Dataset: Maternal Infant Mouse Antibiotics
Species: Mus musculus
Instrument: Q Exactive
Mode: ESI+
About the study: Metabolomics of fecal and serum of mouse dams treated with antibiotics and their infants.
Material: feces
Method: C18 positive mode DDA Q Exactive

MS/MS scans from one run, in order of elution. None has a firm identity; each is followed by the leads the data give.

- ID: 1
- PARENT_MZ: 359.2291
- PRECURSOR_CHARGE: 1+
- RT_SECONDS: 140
229.1550;487(C11H21N2O3+) 228.1346;1780(C10H18N3O3+) 215.1394;970(C10H19N2O3+)
201.1431;795 201.1235;976(C9H17N2O3+) 200.1396;9999(C9H18N3O2+)
183.1130;1656(C9H15N2O2+) 163.0756;2228(C10H11O2+) 155.1181;2029(C8H15N2O+)
141.1024;1296(C7H13N2O+) 136.0759;595(C8H10NO+) 132.1021;871(C6H14NO2+)
116.0708;1332(C5H10NO2+) 105.0337;732(C7H5O+) 86.0966;8236(C5H12N+)
72.0812;443(C4H10N+) 70.0655;1885(C4H8N+) 70.0292;441(C3H4NO+)
-> Tentatively Asn-Leu-Ile, CCC(C)C(NC(=O)C(CC(C)C)NC(=O)C(N)CC(N)=O)C(=O)O or a related isomer (C16H30N4O5, [M+H]+). Class: Polypeptides.

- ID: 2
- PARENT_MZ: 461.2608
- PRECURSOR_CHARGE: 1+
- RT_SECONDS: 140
233.1499;1916(C10H21N2O4+) 224.1186;2558(C14H14N3+) 223.1163;4030
222.1129;3100(C12H16NO3+) 208.1240;2098(C16H16+•) 207.1213;3840
206.1178;3149(C12H16NO2+) 201.1235;1730(C9H17N2O3+) 187.1443;985(C9H19N2O2+)
183.1129;892(C9H15N2O2+) 159.0919;1198(C10H11N2+) 132.1022;912(C6H14NO2+)
107.0493;1165(C7H7O+) 86.0966;4526(C5H12N+) 74.0604;2253(C3H8NO+)
73.0845;2968 72.0811;9999(C4H10N+) 70.0655;2110(C4H8N+)
-> Best ion formula, uncertain: C20H37N4O8+.

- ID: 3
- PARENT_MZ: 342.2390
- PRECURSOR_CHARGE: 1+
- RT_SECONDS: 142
239.0376;205 229.1549;230 228.1790;225
227.1757;1371(C12H23N2O2+) 200.1840;530 199.1806;4199(C11H23N2O+)
163.0755;1549(C10H11O2+) 117.0741;558 116.0708;9999(C5H10NO2+)
105.0337;1137(C7H5O+) 87.0999;402 86.0966;8583(C5H12N+)
85.0286;222 84.0810;312 84.0446;235
70.0655;1859(C4H8N+)
-> Tentatively Ile-Ile-Pro, CCC(C)C(N)C(=O)NC(C(=O)N1CCCC1C(=O)O)C(C)CC or a related isomer (C17H31N3O4, [M+H]+). Class: Carboxylic acids and derivatives.
Ranked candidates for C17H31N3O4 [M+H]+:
Ile-Ile-Pro, CCC(C)C(N)C(=O)NC(C(=O)N1CCCC1C(=O)O)C(C)CC: 25%
Ile-Leu-Pro, CCC(C)C(N)C(=O)NC(CC(C)C)C(=O)N1CCCC1C(=O)O: 8%
Leu-Ile-Pro, CCC(C)C(NC(=O)C(N)CC(C)C)C(=O)N1CCCC1C(=O)O: 5%
Leu-Leu-Pro, CC(C)CC(N)C(=O)NC(CC(C)C)C(=O)N1CCCC1C(=O)O: 5%
other: 57%

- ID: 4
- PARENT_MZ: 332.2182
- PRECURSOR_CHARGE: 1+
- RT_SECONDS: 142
245.0924;565 201.1234;794(C9H17N2O3+) 188.0707;525
174.1322;409 173.1287;4350(C8H17N2O2+) 170.0600;374
162.0221;403 150.0633;1086 149.0600;9999(C9H9O2+)
130.0502;379 121.0651;342 120.0809;580(C8H10N+)
116.0708;549(C5H10NO2+) 105.0336;823(C7H5O+) 86.0966;1922(C5H12N+)
84.0810;439(C5H10N+) 72.0812;586(C4H10N+) 70.0655;462(C4H8N+)
-> C15H30N3O5+; most likely C15H29N3O5 as [M+H]+. No structure assigned. A better scan would help confirm this.
Ranked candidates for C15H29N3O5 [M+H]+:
Ile-Thr-Val, CCC(C)C(N)C(=O)NC(C(=O)NC(C(=O)O)C(C)C)C(C)O: 14%
other: 86%

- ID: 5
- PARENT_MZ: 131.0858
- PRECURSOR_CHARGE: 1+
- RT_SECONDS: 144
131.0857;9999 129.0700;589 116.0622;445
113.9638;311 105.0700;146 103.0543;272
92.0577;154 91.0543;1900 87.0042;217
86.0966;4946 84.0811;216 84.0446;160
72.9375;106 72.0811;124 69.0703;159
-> Fragments with one fitting formula: 129.0700 C10H9+, 103.0543 C8H7+, 91.0543 C7H7+.

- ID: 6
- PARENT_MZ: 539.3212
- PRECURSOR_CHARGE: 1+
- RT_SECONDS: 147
539.3234;2152(C30H43N4O5+ precursor) 442.2703;2268(C25H36N3O4+ (loss of C5H7NO)) 319.2016;2074(C18H27N2O3+)
248.1284;5248(C14H18NO3+) 213.1235;1854(C10H17N2O3+) 206.1178;4030(C12H16NO2+)
204.1022;2256(C12H14NO2+) 191.0704;9936(C11H11O3+) 155.1182;2149(C8H15N2O+)
147.0443;8290(C9H7O2+) 129.1388;9999(C7H17N2+) 120.0810;5683(C8H10N+)
112.1122;8461(C7H14N+) 98.0966;1836(C6H12N+) 86.0966;2810(C5H12N+)
84.0810;2763(C5H10N+) 72.0812;5429(C4H10N+) 70.0656;5815(C4H8N+)
-> C30H43N4O5+; most likely C30H42N4O5 as [M+H]+. No structure assigned.
Ranked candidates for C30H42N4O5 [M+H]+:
COc1ccc(C=CC(=O)N2CCCCNCCCNC(c3ccc(O)cc3)CC(=O)NCCC2)cc1OC (in silico): 11%
other: 89%

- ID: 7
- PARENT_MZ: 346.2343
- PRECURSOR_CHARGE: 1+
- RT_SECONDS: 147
245.1862;237 216.1430;259 215.1393;2261(C10H19N2O3+)
188.1477;968 187.1442;9999(C9H19N2O2+) 143.1181;614(C7H15N2O+)
142.1229;463(C8H16NO+) 132.1021;261 126.0221;213
101.0711;1488(C4H9N2O+) 87.0999;289 86.0966;2959(C5H12N+)
84.0446;227 74.0604;776(C3H8NO+)
-> Tentatively Thr-Leu-Ile, CCC(C)C(NC(=O)C(CC(C)C)NC(=O)C(N)C(C)O)C(=O)O or a related isomer (C16H31N3O5, [M+H]+). Class: Polypeptides.
Ranked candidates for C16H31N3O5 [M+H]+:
Thr-Ile-Ile, CCC(C)C(NC(=O)C(NC(=O)C(N)C(C)O)C(C)CC)C(=O)O: 13%
Thr-Ile-Leu, CCC(C)C(NC(=O)C(N)C(C)O)C(=O)NC(CC(C)C)C(=O)O: 7%
Thr-Leu-Ile, CCC(C)C(NC(=O)C(CC(C)C)NC(=O)C(N)C(C)O)C(=O)O: 5%
other: 75%

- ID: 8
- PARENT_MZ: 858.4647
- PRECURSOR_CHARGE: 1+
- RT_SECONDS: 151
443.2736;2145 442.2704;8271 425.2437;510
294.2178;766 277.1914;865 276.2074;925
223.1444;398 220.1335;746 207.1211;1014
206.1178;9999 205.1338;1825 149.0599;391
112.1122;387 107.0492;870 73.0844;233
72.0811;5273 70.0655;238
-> Fragments with one fitting formula: 107.0492 C7H7O+, 72.0811 C4H10N+.

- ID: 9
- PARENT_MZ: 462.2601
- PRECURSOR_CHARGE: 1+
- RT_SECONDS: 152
418.2061;1366 417.2025;5102(C22H29N2O6+ (loss of C2H7N)) 293.1499;474(C15H21N2O4+)
254.1585;1194 253.1550;8041(C13H21N2O3+) 237.1320;1415
236.1284;9999(C13H18NO3+) 235.1446;651(C13H19N2O2+) 206.1178;313
165.0549;1604(C9H9O3+) 123.0442;1911(C7H7O2+) 120.0809;380
116.0708;409(C5H10NO2+) 86.0966;1215(C5H12N+) 84.0810;320
73.0845;315 72.0811;5800(C4H10N+) 70.0655;1181(C4H8N+)
-> Best ion formula, uncertain: C24H36N3O6+.

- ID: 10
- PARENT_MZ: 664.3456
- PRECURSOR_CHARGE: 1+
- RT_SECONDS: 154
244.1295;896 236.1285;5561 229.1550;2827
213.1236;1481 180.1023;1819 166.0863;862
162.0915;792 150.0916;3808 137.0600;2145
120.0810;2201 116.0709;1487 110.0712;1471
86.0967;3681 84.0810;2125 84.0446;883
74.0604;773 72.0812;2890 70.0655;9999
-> Fragments with one fitting formula: 150.0916 C9H12NO+, 137.0600 C8H9O2+, 120.0810 C8H10N+, 116.0709 C5H10NO2+, 110.0712 C5H8N3+, 86.0967 C5H12N+, 84.0810 C5H10N+, 84.0446 C4H6NO+, 74.0604 C3H8NO+, 72.0812 C4H10N+, 70.0655 C4H8N+.

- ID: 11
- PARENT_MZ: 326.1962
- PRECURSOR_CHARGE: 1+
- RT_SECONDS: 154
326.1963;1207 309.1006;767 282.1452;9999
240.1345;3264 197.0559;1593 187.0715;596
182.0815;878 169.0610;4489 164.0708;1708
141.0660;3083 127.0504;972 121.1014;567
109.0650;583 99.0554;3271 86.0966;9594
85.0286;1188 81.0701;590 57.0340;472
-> Fragments with one fitting formula: 109.0650 C7H9O+, 99.0554 C4H7N2O+, 86.0966 C5H12N+, 85.0286 C4H5O2+, 81.0701 C6H9+.

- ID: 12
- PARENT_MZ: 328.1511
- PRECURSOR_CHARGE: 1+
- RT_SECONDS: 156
282.1452;5019(C13H20N3O4+ (loss of CH2O2)) 250.1076;1396(C13H16NO4+ (loss of CH6N2O2)) 240.1345;1499(C11H18N3O3+ (loss of C3H4O3))
198.0762;3169(C9H12NO4+) 182.1178;9999(C10H16NO2+) 170.0814;4875(C8H12NO3+)
169.0611;2232(C7H9N2O3+) 152.0709;1620(C8H10NO2+) 141.0660;1248(C6H9N2O2+)
133.1014;1304(C10H13+) 126.0551;1254(C6H8NO2+) 116.0708;3100(C5H10NO2+)
114.0551;1226(C5H8NO2+) 99.0554;1629(C4H7N2O+) 86.0966;7055(C5H12N+)
85.0287;2073(C4H5O2+) 72.0811;1754(C4H10N+) 70.0655;7128(C4H8N+)
-> Best ion formula, uncertain: C14H22N3O6+. A better scan would help confirm this.

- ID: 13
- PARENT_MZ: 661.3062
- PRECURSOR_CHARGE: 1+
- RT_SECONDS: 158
497.2382;1198 455.2271;1682 398.2055;2514(C20H29N3NaO4+)
358.1742;2346(C17H25N3NaO4+) 301.1527;2746(C15H22N2NaO3+) 244.1294;1306(C10H18N3O4+)
213.1237;3957(C10H17N2O3+) 211.1056;1177(C8H16N2NaO3+) 201.1234;1496(C9H17N2O3+)
188.0684;2143(C9H11NNaO2+) 177.0551;1716(C10H9O3+) 173.1288;1139(C8H17N2O2+)
138.0525;1465(C5H9NNaO2+) 120.0810;2174(C8H10N+) 116.0708;2627(C5H10NO2+)
86.0967;4592(C5H12N+) 72.0812;3152(C4H10N+) 70.0655;9999(C4H8N+)
-> C30H46N4NaO11+; most likely C30H46N4O11 as [M+Na]+. No structure assigned.
Ranked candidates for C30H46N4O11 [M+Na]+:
CC(C)CC(NC(=O)C(NCC(=O)C(O)C(O)C(O)CO)C(C)O)C(=O)NC(Cc1ccccc1)C(=O)N1CCCC1C(=O)O (in silico): 9%
CC(C)CC(NC(=O)C1CCCN1C(=O)C(NCC(=O)C(O)C(O)C(O)CO)C(C)O)C(=O)NC(Cc1ccccc1)C(=O)O (in silico): 7%
other: 84%

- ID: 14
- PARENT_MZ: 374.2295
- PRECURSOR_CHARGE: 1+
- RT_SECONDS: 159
243.1343;1256(C11H19N2O4+) 233.1651;1180(C14H21N2O+) 230.1389;704(C11H20NO4+)
216.1428;1229 216.1235;965(C10H18NO4+) 215.1394;9999(C10H19N2O3+)
170.1177;1914(C9H16NO2+) 156.1021;568(C8H14NO2+) 155.1181;568(C8H15N2O+)
126.0915;655(C7H12NO+) 120.0809;1658(C8H10N+) 116.0708;2181(C5H10NO2+)
102.0551;1047(C4H8NO2+) 86.0966;4885(C5H12N+) 84.0810;1582(C5H10N+)
81.0701;608(C6H9+) 72.0811;562(C4H10N+) 70.0655;902(C4H8N+)
-> C17H32N3O6+; most likely C17H31N3O6 as [M+H]+. No structure assigned.

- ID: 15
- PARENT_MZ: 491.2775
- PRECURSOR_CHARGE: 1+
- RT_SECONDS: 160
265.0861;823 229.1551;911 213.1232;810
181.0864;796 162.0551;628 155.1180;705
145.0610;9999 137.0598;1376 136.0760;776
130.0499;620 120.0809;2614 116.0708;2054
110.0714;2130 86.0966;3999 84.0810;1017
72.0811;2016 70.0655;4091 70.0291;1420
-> Fragments with one fitting formula: 155.1180 C8H15N2O+, 145.0610 C5H9N2O3+, 137.0598 C8H9O2+, 136.0760 C8H10NO+, 130.0499 C5H8NO3+, 120.0809 C8H10N+, 116.0708 C5H10NO2+, 110.0714 C5H8N3+, 86.0966 C5H12N+, 84.0810 C5H10N+, 72.0811 C4H10N+, 70.0655 C4H8N+, 70.0291 C3H4NO+.

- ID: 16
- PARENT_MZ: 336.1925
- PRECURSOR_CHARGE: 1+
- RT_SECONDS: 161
319.0387;856 291.0437;575 206.0272;341
180.0657;358 177.1025;421(C10H13N2O+) 177.0548;354
171.1129;1324(C8H15N2O2+) 166.0865;3352(C9H12NO2+) 146.0602;707(C9H8NO+)
144.1213;802 143.1181;9999(C7H15N2O+) 137.0058;627
121.0843;354 120.0809;4209(C8H10N+) 89.0598;519
86.0966;5268(C5H12N+) 84.0810;471(C5H10N+) 81.0702;356
-> Tentatively Gly-Leu-Phe, CC(C)CC(NC(=O)CN)C(=O)NC(Cc1ccccc1)C(=O)O or a related isomer (C17H25N3O4, [M+H]+).
Ranked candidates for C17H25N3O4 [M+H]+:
Gly-Leu-Phe, CC(C)CC(NC(=O)CN)C(=O)NC(Cc1ccccc1)C(=O)O: 12%
Gly-Ile-Phe, CCC(C)C(NC(=O)CN)C(=O)NC(Cc1ccccc1)C(=O)O: 4%
other: 84%

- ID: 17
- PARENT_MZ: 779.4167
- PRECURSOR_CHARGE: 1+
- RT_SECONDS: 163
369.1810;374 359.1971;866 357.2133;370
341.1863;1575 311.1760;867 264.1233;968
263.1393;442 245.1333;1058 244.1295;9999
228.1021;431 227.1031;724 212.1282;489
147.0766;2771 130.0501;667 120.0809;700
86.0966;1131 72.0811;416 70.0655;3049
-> Fragments with one fitting formula: 147.0766 C5H11N2O3+, 130.0501 C5H8NO3+, 120.0809 C8H10N+, 86.0966 C5H12N+, 70.0655 C4H8N+.

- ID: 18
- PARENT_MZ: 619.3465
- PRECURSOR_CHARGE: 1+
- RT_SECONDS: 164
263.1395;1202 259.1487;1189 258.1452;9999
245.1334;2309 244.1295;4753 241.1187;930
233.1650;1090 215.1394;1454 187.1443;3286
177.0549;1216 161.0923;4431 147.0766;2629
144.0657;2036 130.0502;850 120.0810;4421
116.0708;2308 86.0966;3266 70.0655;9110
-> Fragments with one fitting formula: 161.0923 C6H13N2O3+, 147.0766 C5H11N2O3+, 144.0657 C6H10NO3+, 130.0502 C5H8NO3+, 120.0810 C8H10N+, 116.0708 C5H10NO2+, 86.0966 C5H12N+, 70.0655 C4H8N+.

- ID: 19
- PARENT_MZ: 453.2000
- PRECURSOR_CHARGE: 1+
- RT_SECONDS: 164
453.2000;9999(C23H30N2NaO6+ precursor) 238.1521;737 237.1487;2678(C14H21O3+)
219.1383;666(C14H19O2+) 191.1433;603(C13H19O+) 177.1275;1539(C12H17O+)
149.1327;465(C11H17+) 139.0391;546(C7H7O3+) 117.0548;490(C5H9O3+)
113.0235;449(C5H5O3+) 99.0442;1190(C5H7O2+) 93.0700;451(C7H9+)
84.0810;443(C5H10N+) 81.0701;581(C6H9+) 72.0811;762(C4H10N+)
71.0495;528(C4H7O+) 70.0655;418(C4H8N+) 69.0703;988(C5H9+)
-> C23H30N2NaO6+; most likely C23H30N2O6 as [M+Na]+. No structure assigned. Class: Phenols. This ion alone may not settle the call.

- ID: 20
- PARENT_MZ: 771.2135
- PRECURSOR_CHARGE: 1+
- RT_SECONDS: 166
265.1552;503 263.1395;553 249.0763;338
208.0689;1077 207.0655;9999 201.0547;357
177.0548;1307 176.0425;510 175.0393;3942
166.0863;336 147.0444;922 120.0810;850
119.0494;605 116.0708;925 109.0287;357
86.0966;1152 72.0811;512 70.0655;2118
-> Fragments with one fitting formula: 120.0810 C8H10N+, 116.0708 C5H10NO2+, 86.0966 C5H12N+, 72.0811 C4H10N+, 70.0655 C4H8N+.

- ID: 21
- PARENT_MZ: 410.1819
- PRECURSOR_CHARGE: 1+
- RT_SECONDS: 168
327.1231;9818(C19H19O5+ (loss of CH9NO3)) 293.2116;2531 285.1124;7704(C17H17O4+)
233.0812;2226(C13H13O4+) 229.0350;5146(C9H9O7+) 221.0812;3147(C12H13O4+)
203.0704;8241(C12H11O3+) 179.0703;2215(C10H11O3+) 162.0680;5073(C10H10O2+•)
161.0599;9999(C10H9O2+) 149.0600;2649(C9H9O2+) 147.0443;2636(C9H7O2+)
137.0600;8139(C8H9O2+) 120.0808;2507 86.0966;2673
81.0701;3069(C6H9+) 72.0812;9696 70.0655;7802
-> Best ion formula, uncertain: C20H28NO8+. A better scan would help confirm this.

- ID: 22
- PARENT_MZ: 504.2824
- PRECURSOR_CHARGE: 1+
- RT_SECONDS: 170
264.1425;1220 263.1393;8368(C14H19N2O3+) 229.1550;1295(C11H21N2O3+)
224.1397;1072(C11H18N3O2+) 215.1757;878(C11H23N2O2+) 214.1550;1603(C10H20N3O2+)
197.1284;1681(C10H17N2O2+) 196.1445;1321(C10H18N3O+) 146.0601;944(C9H8NO+)
129.0660;823(C5H9N2O2+) 120.0809;1841(C8H10N+) 116.0708;1996(C5H10NO2+)
102.0915;1590(C5H12NO+) 86.0966;4802(C5H12N+) 85.0286;1103(C4H5O2+)
84.0445;911(C4H6NO+) 72.0812;987(C4H10N+) 70.0655;9999(C4H8N+)
-> Best ion formula, uncertain: C25H38N5O6+.

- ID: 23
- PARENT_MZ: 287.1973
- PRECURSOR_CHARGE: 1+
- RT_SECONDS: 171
253.1437;4655 235.1332;7724 217.1226;9999
211.1332;2658(C12H19O3+ (loss of C2H8N2O)) 199.1119;3064 193.1224;5771(C12H17O2+ (loss of C2H10N2O2))
182.1541;4626(C11H20NO+) 175.1119;3266(C12H15O+) 147.1171;4887(C11H15+)
139.0755;2622(C8H11O2+) 129.1024;2654(C6H13N2O+) 121.0649;8100(C8H9O+)
109.0649;2571(C7H9O+) 107.0856;2756(C8H11+) 95.0856;3942(C7H11+)
93.0700;3352(C7H9+) 84.0810;8046(C5H10N+) 81.0701;3430(C6H9+)
-> C14H27N2O4+; most likely C14H26N2O4 as [M+H]+. No structure assigned. A better scan would help confirm this.
Ranked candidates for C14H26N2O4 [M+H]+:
CCCCCC(=O)NCCCCC(NC(C)=O)C(=O)O (in silico): 16%
other: 84%

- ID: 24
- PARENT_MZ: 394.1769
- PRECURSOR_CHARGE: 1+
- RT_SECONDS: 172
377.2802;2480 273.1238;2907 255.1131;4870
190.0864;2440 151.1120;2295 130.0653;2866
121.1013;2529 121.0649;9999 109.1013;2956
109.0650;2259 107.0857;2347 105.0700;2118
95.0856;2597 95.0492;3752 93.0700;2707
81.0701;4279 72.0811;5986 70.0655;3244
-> Tentative formulas, best first: C22H24N3O4+, score 0.62. The first would be C22H23N3O4 as [M+H]+. Under C22H24N3O4+: fragment formulas: 273.1238 C15H17N2O3+, 255.1131 C15H15N2O2+, 190.0864 C11H12NO2+, 151.1120 C10H15O+, 130.0653 C9H8N+, 121.0649 C8H9O+, 109.1013 C8H13+, 109.0650 C7H9O+, 107.0857 C8H11+, 105.0700 C8H9+, 95.0856 C7H11+, 95.0492 C6H7O+, 93.0700 C7H9+, 81.0701 C6H9+, 72.0811 C4H10N+, 70.0655 C4H8N+.

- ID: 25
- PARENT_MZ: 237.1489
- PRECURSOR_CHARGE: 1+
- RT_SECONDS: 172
237.1487;1998(C14H21O3+ precursor) 220.1334;3791 219.1383;2185(C14H19O2+ (loss of H2O))
197.1287;2632 177.1276;1473(C12H17O+ (loss of C2H4O2)) 173.1326;1382(C13H17+ (loss of CH2O2 + H2O))
163.0756;1410(C10H11O2+ (loss of C4H10O)) 149.0600;1383(C9H9O2+ (loss of C5H12O)) 139.1119;2510(C9H15O+ (loss of C5H6O2))
134.0966;9999 121.1013;2324 107.0856;1688(C8H11+)
107.0493;1632(C7H7O+) 105.0337;1525(C7H5O+) 95.0857;2274(C7H11+)
93.0700;1593(C7H9+) 81.0701;2142(C6H9+) 72.0812;1564
-> C14H21O3+; most likely C14H20O3 as [M+H]+. No structure assigned.
